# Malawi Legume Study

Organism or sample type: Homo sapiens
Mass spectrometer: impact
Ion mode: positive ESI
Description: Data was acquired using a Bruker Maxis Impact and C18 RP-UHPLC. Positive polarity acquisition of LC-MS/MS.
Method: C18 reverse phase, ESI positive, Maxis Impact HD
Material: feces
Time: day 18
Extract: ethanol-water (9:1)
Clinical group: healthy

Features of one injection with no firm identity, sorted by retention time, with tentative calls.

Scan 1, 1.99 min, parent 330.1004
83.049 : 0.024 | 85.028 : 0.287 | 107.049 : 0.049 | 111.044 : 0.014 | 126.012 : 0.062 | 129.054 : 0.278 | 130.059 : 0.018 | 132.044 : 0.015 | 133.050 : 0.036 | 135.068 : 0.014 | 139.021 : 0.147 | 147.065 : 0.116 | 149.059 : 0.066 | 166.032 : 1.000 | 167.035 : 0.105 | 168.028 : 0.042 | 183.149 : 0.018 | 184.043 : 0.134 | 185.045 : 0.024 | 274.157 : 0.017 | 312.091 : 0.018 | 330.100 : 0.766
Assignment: Best ion formula, uncertain: C14H20NO6S+.
Peak assignments: 85.028: C4H5O2+; 107.049: C7H7O+; 129.054: C6H9O3+; 139.021: C7H7OS+ loss of C7H13NO5; 147.065: C6H11O4+ loss of C8H9NO2S; 149.059: C9H9O2+ loss of C5H11NO4S; 166.032: C8H8NOS+ loss of C6H12O5; 184.043: C8H10NO2S+ loss of C6H10O4; 330.100: precursor

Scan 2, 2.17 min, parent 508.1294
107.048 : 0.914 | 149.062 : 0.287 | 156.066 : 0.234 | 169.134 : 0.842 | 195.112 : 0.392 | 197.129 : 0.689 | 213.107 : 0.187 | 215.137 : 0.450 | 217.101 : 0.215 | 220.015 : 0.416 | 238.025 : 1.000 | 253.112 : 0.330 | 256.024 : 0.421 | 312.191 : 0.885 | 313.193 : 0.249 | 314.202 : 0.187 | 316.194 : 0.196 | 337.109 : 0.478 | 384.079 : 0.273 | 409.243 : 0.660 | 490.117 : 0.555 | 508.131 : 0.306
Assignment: Losses from the precursor: H2O to 490.117. By mass alone: 169.134 C9H17N2O+.

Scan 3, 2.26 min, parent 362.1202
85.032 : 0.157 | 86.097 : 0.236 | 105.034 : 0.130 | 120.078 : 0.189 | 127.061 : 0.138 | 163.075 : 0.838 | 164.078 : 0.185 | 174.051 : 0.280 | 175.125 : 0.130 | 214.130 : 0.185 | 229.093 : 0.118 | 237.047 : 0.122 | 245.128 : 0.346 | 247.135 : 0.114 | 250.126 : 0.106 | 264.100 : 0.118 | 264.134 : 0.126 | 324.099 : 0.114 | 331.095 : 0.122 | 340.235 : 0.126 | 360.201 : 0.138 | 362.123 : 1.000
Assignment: By mass alone: 86.097 C5H12N+. Commonly read as 86.097 (leucine or isoleucine immonium), though other structures fit.
